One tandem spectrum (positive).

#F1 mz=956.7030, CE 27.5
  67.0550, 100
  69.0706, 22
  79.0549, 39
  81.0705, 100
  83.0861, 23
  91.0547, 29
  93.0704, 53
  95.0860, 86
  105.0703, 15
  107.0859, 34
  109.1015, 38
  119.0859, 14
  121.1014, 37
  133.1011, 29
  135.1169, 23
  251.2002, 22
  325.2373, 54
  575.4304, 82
Low-mass fragments fit 135.1169 C10H15+, 133.1011 C10H13+, 121.1014 C9H13+, 119.0859 C9H11+, 109.1015 C8H13+, 107.0859 C8H11+, 105.0703 C8H9+, 95.0860 C7H11+, 93.0704 C7H9+, 91.0547 C7H7+, 83.0861 C6H11+, 81.0705 C6H9+. No formula scored well. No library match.

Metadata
Study organism: Ginkgo biloba
MS platform: Q Exactive
Study: Reference metabolome of Ginkgo biloba, several tissues, redundant spectra removed
